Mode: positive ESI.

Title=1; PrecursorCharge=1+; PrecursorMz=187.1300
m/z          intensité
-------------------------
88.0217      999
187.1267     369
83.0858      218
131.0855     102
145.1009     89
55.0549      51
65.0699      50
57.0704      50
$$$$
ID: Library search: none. No confident formula. RT 5.0 min.

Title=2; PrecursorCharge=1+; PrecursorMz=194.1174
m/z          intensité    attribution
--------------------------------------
194.1176     999          C11H16NO2+ precursor
135.0441     618          C8H7O2+
71.9523      204
58.0656      185          C3H8N+
112.9786     78
130.9887     75
135.1170     52           C10H15+
111.9685     34
133.1013     28           C10H13+
81.0700      17
147.1169     15
129.9791     15
107.0494     12
136.0476     12
95.0858      12
149.1320     11
79.0546      10
148.9993     9
119.0858     8
93.0698      8
103.0425     8
135.0816     7
$$$$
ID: Likely formula C11H16NO2 ([M]+, ion C11H16NO2+). (p = 0.80). RT 5.2 min.
Structure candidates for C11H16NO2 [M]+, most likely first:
  (4-carboxyphenyl)methyl-trimethylazanium, C[N+](C)(C)Cc1ccc(C(=O)O)cc1 (48%)
  (3-carboxyphenyl)methyl-trimethylazanium, C[N+](C)(C)Cc1cccc(C(=O)O)c1 (3%)
  not listed (49%)

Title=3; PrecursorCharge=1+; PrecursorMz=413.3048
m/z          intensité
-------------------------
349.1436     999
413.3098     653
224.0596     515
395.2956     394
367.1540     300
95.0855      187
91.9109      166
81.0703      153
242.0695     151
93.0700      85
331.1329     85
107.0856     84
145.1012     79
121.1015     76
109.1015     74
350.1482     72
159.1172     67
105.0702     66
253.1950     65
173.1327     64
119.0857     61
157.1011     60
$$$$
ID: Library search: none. No confident formula. Losses from the precursor: H2O to 395.2956. Small ions: 173.1327 C13H17+, 159.1172 C12H15+, 157.1011 C12H13+, 145.1012 C11H13+, 121.1015 C9H13+, 119.0857 C9H11+, 109.1015 C8H13+, 107.0856 C8H11+, 105.0702 C8H9+, 95.0855 C7H11+, 93.0700 C7H9+, 81.0703 C6H9+. RT 5.2 min.

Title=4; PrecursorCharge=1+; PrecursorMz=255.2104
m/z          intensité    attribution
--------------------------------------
255.2108     999          C19H27+ precursor
195.1379     351
199.1486     202          C15H19+
171.1169     155          C13H15+
109.1014     136          C8H13+
159.1176     82           C12H15+
145.1010     66           C11H13+
139.0757     64
173.1321     63           C13H17+
91.9118      61
185.1327     55           C14H17+
147.1171     50           C11H15+
95.0858      49           C7H11+
57.0703      44           C4H9+
151.1492     42           C11H19+
81.0698      40           C6H9+
84.9597      39
213.1627     38
135.1168     37           C10H15+
137.0949     34
85.0650      34
162.8089     33
$$$$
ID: The ion is C19H27+. (p = 0.96). RT 5.1 min.

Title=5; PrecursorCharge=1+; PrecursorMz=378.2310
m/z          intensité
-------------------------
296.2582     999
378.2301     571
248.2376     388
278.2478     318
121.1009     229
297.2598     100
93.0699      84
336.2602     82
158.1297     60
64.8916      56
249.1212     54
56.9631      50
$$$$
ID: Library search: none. Tentative formulas, best first: C18H36NO5S+ (score 0.51, explains 71%). If right, neutral C18H35NO5S, [M+H]+. Assuming C18H36NO5S+: peaks explained: 296.2582 C18H34NO2+, 278.2478 C18H32NO+, 248.2376 C17H30N+, 121.1009 C9H13+, 93.0699 C7H9+. RT 4.9 min.

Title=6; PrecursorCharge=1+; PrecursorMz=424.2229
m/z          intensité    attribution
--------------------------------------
299.1392     999          C17H19N2O3+
281.1291     398          C17H17N2O2+
239.1181     218          C15H15N2O+
90.9769      205
300.1438     88
301.1546     54           C17H21N2O3+
253.1344     53           C16H17N2O+
389.2706     49
220.9350     48
301.7434     46
105.0699     42           C8H9+
60.9482      38
55.9542      30
$$$$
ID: Ion formula probably C24H30N3O4+. (p = 0.78). RT 4.9 min.

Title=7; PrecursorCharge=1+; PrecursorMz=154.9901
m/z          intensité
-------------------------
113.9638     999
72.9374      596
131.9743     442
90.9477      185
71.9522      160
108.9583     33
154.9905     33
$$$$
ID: Reads as inorganic or metal-containing ion. (p = 0.80). RT 5.0 min.

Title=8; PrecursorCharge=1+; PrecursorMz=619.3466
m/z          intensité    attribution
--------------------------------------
202.0839     999          C10H13NNaO2+
315.1676     995
148.0733     279          C7H11NNaO+
327.1680     182
316.1711     83
203.0874     53
184.0734     32
619.3475     21           C33H48N4NaO6+ precursor
190.0841     15
328.1707     14
283.1786     11
$$$$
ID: Likely Stercobilinogen, CCC1C(=O)NC(Cc2[nH]c(Cc3[nH]c(CC4NC(=O)C(C)C4CC)c(C)c3CCC(=O)O)c(CCC(=O)O)c2C)C1C (C33H48N4O6, [M+Na]+). (p = 0.77). RT 5.1 min.
Structure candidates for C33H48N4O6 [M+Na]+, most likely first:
  Stercobilinogen, CCC1C(=O)NC(Cc2[nH]c(Cc3[nH]c(CC4NC(=O)C(C)C4CC)c(C)c3CCC(=O)O)c(CCC(=O)O)c2C)C1C (77%)
  not listed (23%)

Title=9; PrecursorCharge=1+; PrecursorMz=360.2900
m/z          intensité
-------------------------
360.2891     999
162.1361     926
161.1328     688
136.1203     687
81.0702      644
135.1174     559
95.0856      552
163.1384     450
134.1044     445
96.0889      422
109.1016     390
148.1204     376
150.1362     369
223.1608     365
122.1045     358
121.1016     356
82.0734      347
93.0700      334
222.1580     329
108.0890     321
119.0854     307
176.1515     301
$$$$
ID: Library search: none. No confident formula. Small ions: 161.1328 C12H17+, 135.1174 C10H15+, 121.1016 C9H13+, 119.0854 C9H11+, 109.1016 C8H13+, 95.0856 C7H11+, 93.0700 C7H9+, 81.0702 C6H9+. RT 5.1 min.

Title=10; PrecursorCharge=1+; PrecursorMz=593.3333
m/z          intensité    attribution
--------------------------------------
180.1020     999          C10H14NO2+
136.1122     497          C9H14N+
347.1604     360          C18H23N2O5+
299.1753     293          C18H23N2O2+
259.1805     289          C16H23N2O+
168.0656     99           C8H10NO3+
300.1815     90
181.1053     54
124.0759     52           C7H10NO+
468.2482     39
424.2593     36
348.1637     36
137.1158     28
134.0966     25
108.0447     15
301.1539     13
260.1832     13
$$$$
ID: Tentatively Urobilinogen, CCC1=C(C)C(Cc2[nH]c(Cc3[nH]c(CC4NC(=O)C(C)=C4CC)c(C)c3CCC(=O)O)c(CCC(=O)O)c2C)NC1=O (C33H44N4O6, [M+H]+). Class: Tetrapyrroles and derivatives. (p = 0.61). RT 5.0 min.
Structure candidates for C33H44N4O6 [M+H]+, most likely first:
  Urobilinogen, CCC1=C(C)C(Cc2[nH]c(Cc3[nH]c(CC4NC(=O)C(C)=C4CC)c(C)c3CCC(=O)O)c(CCC(=O)O)c2C)NC1=O (61%)
  CCC1=C(C)C(Cc2[nH]c(Cc3[nH]c(CC4NC(=O)C(CC)=C4C)c(C)c3CCC(=O)O)c(CCC(=O)O)c2C)NC1=O (8%)
  not listed (31%)

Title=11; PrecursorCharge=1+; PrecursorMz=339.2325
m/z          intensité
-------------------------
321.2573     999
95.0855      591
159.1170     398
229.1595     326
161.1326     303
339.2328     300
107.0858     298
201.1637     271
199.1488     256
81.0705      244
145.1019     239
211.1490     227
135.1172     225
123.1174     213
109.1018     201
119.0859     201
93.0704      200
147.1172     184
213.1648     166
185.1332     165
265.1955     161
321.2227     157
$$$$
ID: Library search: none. No confident formula. Losses from the precursor: H2O to 321.2227. Small ions: 161.1326 C12H17+, 159.1170 C12H15+, 147.1172 C11H15+, 145.1019 C11H13+, 135.1172 C10H15+, 123.1174 C9H15+, 119.0859 C9H11+, 109.1018 C8H13+, 107.0858 C8H11+, 95.0855 C7H11+, 93.0704 C7H9+, 81.0705 C6H9+. RT 5.1 min.

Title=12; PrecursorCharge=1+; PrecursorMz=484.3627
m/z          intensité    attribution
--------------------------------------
395.2950     999          C27H39O2+
413.3053     551          C27H41O3+
431.3150     394          C27H43O4+
396.2979     173
443.2414     161
145.1015     132          C11H13+
253.1956     122          C19H25+
414.3078     70
109.1012     68           C8H13+
229.1590     66           C16H21O+
107.0853     63           C8H11+
269.1912     63
377.2857     61
81.0701      55           C6H9+
159.1171     54           C12H15+
289.2162     54
121.1016     53           C9H13+
225.1642     52           C17H21+
251.1796     51           C19H23+
133.1017     50           C10H13+
211.1482     49           C16H19+
119.0859     46           C9H11+
$$$$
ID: Likely CC(CCCC(C)C1CCC2C3C(O)CC4CC(O)C(O)CC4(C)C3CC(O)C12C)C(=O)O or a close isomer (C27H46O6, [M+NH4]+). (p = 0.79). RT 5.1 min.
Structure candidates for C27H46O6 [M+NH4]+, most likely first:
  CC(CCCC(C)C1CCC2C3C(O)CC4CC(O)C(O)CC4(C)C3CC(O)C12C)C(=O)O (24%)
  CC(CCCC(C)C1CCC2C3C(O)C(O)C4CC(O)CCC4(C)C3CC(O)C12C)C(=O)O (8%)
  not listed (68%)

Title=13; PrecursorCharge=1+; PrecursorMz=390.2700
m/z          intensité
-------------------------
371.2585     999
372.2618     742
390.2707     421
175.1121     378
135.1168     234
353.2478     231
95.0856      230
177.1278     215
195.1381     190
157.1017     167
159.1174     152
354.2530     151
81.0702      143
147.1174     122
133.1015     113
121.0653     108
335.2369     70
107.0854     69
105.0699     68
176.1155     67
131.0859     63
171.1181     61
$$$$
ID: Likely formula C24H36O4 ([M+H]+, ion C24H37O4+). Class: Steroids and steroid derivatives. What was isolated is the M+1 isotope of that ion. (p = 0.77). RT 4.9 min.

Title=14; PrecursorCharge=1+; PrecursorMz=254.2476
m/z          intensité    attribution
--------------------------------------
254.2478     999          C16H32NO+ precursor
195.1377     370
95.0856      266          C7H11+
109.1014     158          C8H13+
238.1713     145
239.1768     123
56.0502      95           C3H6N+
93.0697      92           C7H9+
81.0699      90           C6H9+
157.1018     82
223.1469     79
236.2368     76           C16H30N+
57.0705      68           C4H9+
$$$$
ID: Ion formula probably C16H32NO+. (p = 0.83). RT 5.3 min.

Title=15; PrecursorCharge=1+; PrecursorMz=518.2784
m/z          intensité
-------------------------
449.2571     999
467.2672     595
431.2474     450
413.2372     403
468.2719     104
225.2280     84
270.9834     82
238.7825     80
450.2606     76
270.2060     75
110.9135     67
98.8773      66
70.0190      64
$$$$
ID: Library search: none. Tentative formulas, best first: C25H44NO8S+ (score 0.32, explains 71%). RT 5.0 min.

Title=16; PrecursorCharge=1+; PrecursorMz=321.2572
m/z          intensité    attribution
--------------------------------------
321.2578     999          C24H33+ precursor
159.1170     109          C12H15+
211.1484     103          C16H19+
265.1952     84           C20H25+
173.1326     65           C13H17+
145.1012     63           C11H13+
105.0700     58           C8H9+
95.0855      55           C7H11+
81.0701      54           C6H9+
225.1642     54           C17H21+
279.2107     53           C21H27+
239.1788     45           C18H23+
131.0857     43           C10H11+
149.1328     42           C11H17+
109.1012     41           C8H13+
185.1327     39           C14H17+
251.1800     38           C19H23+
119.0856     37           C9H11+
135.1170     36           C10H15+
121.1013     35           C9H13+
199.1483     35           C15H19+
107.0855     35           C8H11+
$$$$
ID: Ion formula probably C24H33+. This scan alone may not settle the call. (p = 0.85). RT 5.1 min.
Structure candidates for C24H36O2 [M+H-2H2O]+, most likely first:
  CC12CCC(O)CC1=CC(O)C1C2CCC2(C)C(C3=CCCC3)CCC12 (26%)
  CC#CC(C)(O)C1CCC2C3CC=C4CC(O)CCC4(C)C3CCC21C (5%)
  CC12CCC(C3=CCCC3)CC1=CC(O)C1C2CCC2(C)C(O)CCC12 (5%)
  C=CCC1(O)CC2C3CC=C4CC(O)CCC4(C)C3CCC2(C)C1=CC (3%)
  not listed (61%)

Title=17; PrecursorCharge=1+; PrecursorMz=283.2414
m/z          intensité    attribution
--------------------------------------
283.2419     999          C21H31+ precursor
135.1167     199          C10H15+
81.0703      98           C6H9+
95.0855      87           C7H11+
109.1011     82           C8H13+
145.1014     82           C11H13+
121.1006     67           C9H13+
149.1321     66           C11H17+
105.0699     61           C8H9+
187.1474     61           C14H19+
173.1329     60           C13H17+
159.1171     54           C12H15+
201.1642     51           C15H21+
243.7950     50
119.0856     50           C9H11+
163.1489     48           C12H19+
202.1679     44
220.1214     41
60.0002      38
89.9739      38
94.9481      38
84.0772      36
$$$$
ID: Ion formula probably C21H31+. (p = 0.67). RT 5.1 min.
Structure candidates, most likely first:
  5alpha-Pregn-2-en-20-one, CC(=O)C1CCC2C3CCC4CC=CCC4(C)C3CCC12C as [M+H-H2O]+ (8%)
  CCC1=CCC2C3CCC4=CCCCC4(C)C3=CCC12C as [M+H]+ (4%)
  CC=C1CCC(=CC=C2CCCC34CC3CCC24)CC1C as [M+H]+ (4%)
  not listed (84%)

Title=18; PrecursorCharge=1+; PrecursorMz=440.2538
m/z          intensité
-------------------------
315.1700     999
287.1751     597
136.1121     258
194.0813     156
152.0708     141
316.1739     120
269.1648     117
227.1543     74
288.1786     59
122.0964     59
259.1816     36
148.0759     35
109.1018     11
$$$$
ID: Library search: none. Tentative formulas, best first: C25H34N3O4+ (score 0.84, explains 88%); C21H40NNaO5P+ (score 0.12, explains 93%). If right, neutral C25H33N3O4, [M+H]+. Assuming C25H34N3O4+: peaks explained: 315.1700 C18H23N2O3+, 287.1751 C17H23N2O2+, 269.1648 C17H21N2O+, 227.1543 C15H19N2+, 194.0813 C10H12NO3+, 152.0708 C8H10NO2+, 136.1121 C9H14N+, 122.0964 C8H12N+. RT 5.1 min.

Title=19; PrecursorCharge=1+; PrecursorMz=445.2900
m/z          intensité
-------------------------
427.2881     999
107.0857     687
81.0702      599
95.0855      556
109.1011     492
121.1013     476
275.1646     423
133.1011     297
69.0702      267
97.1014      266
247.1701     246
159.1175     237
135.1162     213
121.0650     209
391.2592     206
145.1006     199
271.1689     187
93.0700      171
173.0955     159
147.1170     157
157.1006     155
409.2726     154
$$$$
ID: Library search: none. No confident formula. Losses from the precursor: 3 H2O to 391.2592. Small ions: 159.1175 C12H15+, 147.1170 C11H15+, 145.1006 C11H13+, 133.1011 C10H13+, 121.1013 C9H13+, 121.0650 C8H9O+, 109.1011 C8H13+, 107.0857 C8H11+, 97.1014 C7H13+, 95.0855 C7H11+, 93.0700 C7H9+, 81.0702 C6H9+, 69.0702 C5H9+. RT 5.1 min.

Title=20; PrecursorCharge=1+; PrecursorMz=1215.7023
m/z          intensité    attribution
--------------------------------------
315.1675     999
202.0838     848
148.0733     201          C7H11NNaO+
327.1678     196
619.3469     100
316.1712     74
203.0873     38
184.0736     23
620.3518     17
328.1710     13
283.1786     12
$$$$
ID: Ion formula probably C66H96N8NaO12+. Class: Tetrapyrroles and derivatives. (p = 0.88). RT 5.2 min.
Structure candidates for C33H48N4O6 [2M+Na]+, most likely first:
  Stercobilinogen, CCC1C(=O)NC(Cc2[nH]c(Cc3[nH]c(CC4NC(=O)C(C)C4CC)c(C)c3CCC(=O)O)c(CCC(=O)O)c2C)C1C (30%)
  not listed (70%)

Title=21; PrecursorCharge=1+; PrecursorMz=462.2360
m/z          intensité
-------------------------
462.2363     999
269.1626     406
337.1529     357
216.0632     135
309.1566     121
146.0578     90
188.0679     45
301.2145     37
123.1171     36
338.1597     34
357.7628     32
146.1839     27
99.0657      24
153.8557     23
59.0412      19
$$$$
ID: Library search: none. Tentative formulas, best first: C25H33N3NaO4+ (score 0.14, explains 79%). Small ions: 123.1171 C9H15+. RT 5.1 min.

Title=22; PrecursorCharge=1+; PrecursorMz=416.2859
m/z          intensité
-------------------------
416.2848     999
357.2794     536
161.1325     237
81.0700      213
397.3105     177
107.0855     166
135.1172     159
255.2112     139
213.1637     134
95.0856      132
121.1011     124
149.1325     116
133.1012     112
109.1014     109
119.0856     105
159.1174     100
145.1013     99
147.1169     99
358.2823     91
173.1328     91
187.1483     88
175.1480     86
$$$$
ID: Tentatively Deoxycholic acid, CC(CCC(=O)O)C1CCC2C3CCC4CC(O)CCC4(C)C3CC(O)C12C (C24H40O4, [M+Na]+). Class: Steroids and steroid derivatives. What was isolated is the M+1 isotope of that ion. (p = 0.55). RT 5.1 min.

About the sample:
Organism: Rattus norvegicus
Acquired on: Q Exactive
Preparation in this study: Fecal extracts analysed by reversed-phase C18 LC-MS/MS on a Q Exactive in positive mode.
Setting: chronic disruption of rhythms
Material: feces
Treatment: prebiotic diet
Study: ONR Primary - Rat - fecal
Accession: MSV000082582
